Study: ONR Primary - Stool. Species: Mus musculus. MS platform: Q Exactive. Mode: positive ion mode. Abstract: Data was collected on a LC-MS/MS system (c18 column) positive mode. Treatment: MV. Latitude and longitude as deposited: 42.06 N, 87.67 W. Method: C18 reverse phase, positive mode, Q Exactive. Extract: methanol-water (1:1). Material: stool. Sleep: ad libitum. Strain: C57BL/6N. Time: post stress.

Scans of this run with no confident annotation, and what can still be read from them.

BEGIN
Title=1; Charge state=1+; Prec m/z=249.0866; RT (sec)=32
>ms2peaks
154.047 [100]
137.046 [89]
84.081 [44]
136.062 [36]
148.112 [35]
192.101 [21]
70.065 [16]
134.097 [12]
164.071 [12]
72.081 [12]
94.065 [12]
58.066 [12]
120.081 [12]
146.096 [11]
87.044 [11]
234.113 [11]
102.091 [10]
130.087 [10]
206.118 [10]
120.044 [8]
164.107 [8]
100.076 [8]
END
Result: Tentative composition C12H13N2O4+. Another ion of the same compound would help confirm this.

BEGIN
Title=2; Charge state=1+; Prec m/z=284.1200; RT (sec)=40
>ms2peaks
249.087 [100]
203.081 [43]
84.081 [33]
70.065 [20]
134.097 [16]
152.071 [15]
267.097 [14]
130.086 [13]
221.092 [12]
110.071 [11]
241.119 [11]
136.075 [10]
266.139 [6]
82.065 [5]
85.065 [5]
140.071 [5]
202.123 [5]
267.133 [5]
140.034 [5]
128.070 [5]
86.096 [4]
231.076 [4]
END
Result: Reads as calcium adduct ion (CaC9H26NO4S+). (p = 0.51)

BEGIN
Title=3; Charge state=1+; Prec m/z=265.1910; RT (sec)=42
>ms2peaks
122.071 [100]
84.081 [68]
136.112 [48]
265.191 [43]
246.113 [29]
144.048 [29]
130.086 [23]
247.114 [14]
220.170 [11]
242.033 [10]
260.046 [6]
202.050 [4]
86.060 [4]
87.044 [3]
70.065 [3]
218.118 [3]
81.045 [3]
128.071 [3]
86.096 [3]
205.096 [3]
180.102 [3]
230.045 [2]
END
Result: Composition C15H25N2O2+; not identified further.

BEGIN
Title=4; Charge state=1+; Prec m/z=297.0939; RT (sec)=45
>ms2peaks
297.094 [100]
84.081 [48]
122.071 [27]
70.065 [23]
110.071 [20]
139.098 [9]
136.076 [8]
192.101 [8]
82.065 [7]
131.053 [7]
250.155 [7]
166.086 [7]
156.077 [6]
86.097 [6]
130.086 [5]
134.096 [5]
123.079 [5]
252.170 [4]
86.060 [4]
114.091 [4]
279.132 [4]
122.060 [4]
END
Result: Low-mass fragments fit 156.077 C6H10N3O2+, 139.098 C6H11N4+, 136.076 C8H10NO+, 134.096 C9H12N+, 122.071 C6H8N3+, 114.091 C6H12NO+, 110.071 C5H8N3+, 86.097 C5H12N+, 86.060 C4H8NO+, 84.081 C5H10N+, 82.065 C5H8N+, 70.065 C4H8N+. Candidate ion formulas, none certain: C10H13N6O5+ (score 0.42, explains 84%).

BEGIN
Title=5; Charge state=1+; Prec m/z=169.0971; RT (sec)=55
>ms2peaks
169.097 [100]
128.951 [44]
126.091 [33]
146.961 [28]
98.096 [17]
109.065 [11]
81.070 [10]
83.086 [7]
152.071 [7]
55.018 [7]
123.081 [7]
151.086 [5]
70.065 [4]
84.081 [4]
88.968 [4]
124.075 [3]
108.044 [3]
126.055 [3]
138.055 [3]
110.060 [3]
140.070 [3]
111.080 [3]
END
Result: C8H13N2O2+; most likely C8H12N2O2 as [M+H]+. No structure assigned. (p = 0.79).
Possible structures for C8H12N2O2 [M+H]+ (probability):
Hexamethylene diisocyanate, O=C=NCCCCCCN=C=O: 0.46
O=C1CC2CCCC2NC(=O)N1: 0.03
6-butyl-5H-pyrimidine-2,4-dione, CCCCC1=NC(=O)NC(=O)C1: 0.03
something else: 0.48
Peak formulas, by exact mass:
169.097 precursor
152.071 C8H10NO2+ loss of NH3
140.070 C7H10NO2+ loss of CH3N
138.055 C7H8NO2+ loss of CH5N
126.091 C7H12NO+ loss of HNCO
126.055 C6H8NO2+ loss of C2H5N
124.075 C7H10NO+ loss of CH3NO
111.080 C7H11O+ loss of CH2N2O
110.060 C6H8NO+ loss of C2H5NO
109.065 C7H9O+ loss of CH4N2O
108.044 C6H6NO+ loss of C2H7NO
98.096 C6H12N+ loss of C2HNO2
84.081 C5H10N+ loss of C3H3NO2
83.086 C6H11+ loss of C2H2N2O2
81.070 C6H9+ loss of C2H4N2O2
70.065 C4H8N+ loss of C4H5NO2
55.018 C3H3O+ loss of C5H10N2O

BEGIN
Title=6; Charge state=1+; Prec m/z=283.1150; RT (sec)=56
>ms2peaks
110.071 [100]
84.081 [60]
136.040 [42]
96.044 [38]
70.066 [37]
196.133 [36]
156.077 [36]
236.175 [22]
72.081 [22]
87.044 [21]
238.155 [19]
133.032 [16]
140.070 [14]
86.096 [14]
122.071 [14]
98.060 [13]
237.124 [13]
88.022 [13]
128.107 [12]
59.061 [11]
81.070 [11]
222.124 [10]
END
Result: Low-mass fragments fit 122.071 C6H8N3+, 110.071 C5H8N3+, 98.060 C5H8NO+, 96.044 C5H6NO+, 87.044 C4H7O2+, 86.096 C5H12N+, 84.081 C5H10N+, 81.070 C6H9+, 72.081 C4H10N+, 70.066 C4H8N+, 59.061 C2H7N2+. Candidate ion formulas, none certain: C10H15N6O4+ (score 0.13, explains 74%).

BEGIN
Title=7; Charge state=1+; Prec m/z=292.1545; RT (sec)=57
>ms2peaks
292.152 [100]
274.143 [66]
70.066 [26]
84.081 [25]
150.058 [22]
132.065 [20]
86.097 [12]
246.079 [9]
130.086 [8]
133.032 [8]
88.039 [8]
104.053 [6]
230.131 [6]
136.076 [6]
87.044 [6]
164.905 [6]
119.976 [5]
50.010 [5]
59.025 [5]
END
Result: Mass differences fit H2O to 274.143. Candidate ion formulas, none certain: C16H22NO4+ (score 0.91, explains 60%). The first would be C16H21NO4 as [M+H]+. Under C16H22NO4+: assigned ions: 274.143 C16H20NO3+, 136.076 C8H10NO+, 132.065 C5H10NO3+, 130.086 C6H12NO2+, 88.039 C3H6NO2+, 87.044 C4H7O2+, 86.097 C5H12N+, 84.081 C5H10N+, 70.066 C4H8N+.

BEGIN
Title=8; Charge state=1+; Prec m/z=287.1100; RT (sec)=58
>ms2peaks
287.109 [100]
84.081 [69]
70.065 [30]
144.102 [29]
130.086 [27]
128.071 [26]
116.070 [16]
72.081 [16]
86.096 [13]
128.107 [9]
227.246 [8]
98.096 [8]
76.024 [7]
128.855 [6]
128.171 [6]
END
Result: Low-mass fragments fit 144.102 C7H14NO2+, 130.086 C6H12NO2+, 128.107 C7H14NO+, 128.071 C6H10NO2+, 116.070 C5H10NO2+, 98.096 C6H12N+, 86.096 C5H12N+, 84.081 C5H10N+, 72.081 C4H10N+, 70.065 C4H8N+.

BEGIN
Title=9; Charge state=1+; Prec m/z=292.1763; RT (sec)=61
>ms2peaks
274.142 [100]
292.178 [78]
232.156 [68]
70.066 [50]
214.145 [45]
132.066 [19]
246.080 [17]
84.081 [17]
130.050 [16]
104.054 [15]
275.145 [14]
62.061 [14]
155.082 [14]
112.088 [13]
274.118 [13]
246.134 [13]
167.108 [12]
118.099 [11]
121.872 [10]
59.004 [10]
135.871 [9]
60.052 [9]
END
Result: Mass differences fit C2H6O to 246.134, C2H4O2 to 232.156. Low-mass fragments fit 132.066 C5H10NO3+, 130.050 C5H8NO3+, 84.081 C5H10N+, 70.066 C4H8N+, 62.061 C2H8NO+.

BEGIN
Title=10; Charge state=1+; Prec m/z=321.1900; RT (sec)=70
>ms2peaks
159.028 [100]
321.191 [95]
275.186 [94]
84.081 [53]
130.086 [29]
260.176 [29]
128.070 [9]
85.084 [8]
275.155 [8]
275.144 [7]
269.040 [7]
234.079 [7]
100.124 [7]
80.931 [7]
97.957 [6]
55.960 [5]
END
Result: Mass differences fit CH2O2 to 275.186. Low-mass fragments fit 130.086 C6H12NO2+, 84.081 C5H10N+.

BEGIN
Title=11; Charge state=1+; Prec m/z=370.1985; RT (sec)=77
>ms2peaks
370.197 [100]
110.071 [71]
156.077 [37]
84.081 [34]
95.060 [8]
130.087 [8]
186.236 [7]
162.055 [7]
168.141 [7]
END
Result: Low-mass fragments fit 156.077 C6H10N3O2+, 110.071 C5H8N3+, 95.060 C5H7N2+, 84.081 C5H10N+. Candidate ion formulas, none certain: C18H24N7O2+ (score 0.12, explains 76%).

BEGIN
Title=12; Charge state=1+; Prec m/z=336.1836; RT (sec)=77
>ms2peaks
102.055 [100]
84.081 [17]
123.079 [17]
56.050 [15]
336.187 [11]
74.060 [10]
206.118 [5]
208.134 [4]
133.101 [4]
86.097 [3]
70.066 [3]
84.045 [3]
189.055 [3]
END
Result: Low-mass fragments fit 102.055 C4H8NO2+, 84.081 C5H10N+, 74.060 C3H8NO+, 56.050 C3H6N+. Candidate ion formulas, none certain: C15H30NO5S+ (score 0.43, explains 85%).

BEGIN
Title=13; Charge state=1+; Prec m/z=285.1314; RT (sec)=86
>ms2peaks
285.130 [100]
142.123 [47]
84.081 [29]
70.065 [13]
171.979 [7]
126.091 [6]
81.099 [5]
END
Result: Low-mass fragments fit 142.123 C8H16NO+, 126.091 C7H12NO+, 84.081 C5H10N+, 70.065 C4H8N+.

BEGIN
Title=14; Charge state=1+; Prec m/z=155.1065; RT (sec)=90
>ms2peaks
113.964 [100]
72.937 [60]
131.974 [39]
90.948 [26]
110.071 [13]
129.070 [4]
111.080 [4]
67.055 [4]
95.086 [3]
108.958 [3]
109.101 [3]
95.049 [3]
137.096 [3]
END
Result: C9H15O2+; most likely C9H14O2 as [M+H]+. No structure assigned. Much of the strong signal is not assigned to this ion.

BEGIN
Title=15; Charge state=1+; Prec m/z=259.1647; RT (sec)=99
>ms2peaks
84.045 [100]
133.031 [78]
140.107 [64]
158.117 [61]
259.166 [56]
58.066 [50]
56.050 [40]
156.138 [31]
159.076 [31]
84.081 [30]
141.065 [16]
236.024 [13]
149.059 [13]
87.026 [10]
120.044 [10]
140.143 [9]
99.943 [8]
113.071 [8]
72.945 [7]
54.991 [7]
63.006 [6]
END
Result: C12H23N2O4+; most likely C12H22N2O4 as [M+H]+. No structure assigned. Likely class: Carboxylic acids and derivatives. (p = 0.70).
Possible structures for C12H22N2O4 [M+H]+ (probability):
Lorbamate, CCCC(C)(COC(N)=O)COC(=O)NC1CC1: 0.38
something else: 0.62
Peak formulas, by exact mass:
259.166 precursor
159.076 C6H11N2O3+ loss of C6H12O
158.117 C8H16NO2+ loss of C4H7NO2
156.138 C9H18NO+ loss of C3H5NO3
149.059 C9H9O2+ loss of C3H14N2O2
141.065 C6H9N2O2+ loss of C6H14O2
140.143 C9H18N+ loss of C3H5NO4
140.107 C8H14NO+ loss of C4H9NO3
120.044 C7H6NO+ loss of C5H17NO3
113.071 C5H9N2O+ loss of C7H14O3
84.081 C5H10N+ loss of C7H13NO4
84.045 C4H6NO+ loss of C8H17NO3
58.066 C3H8N+
56.050 C3H6N+
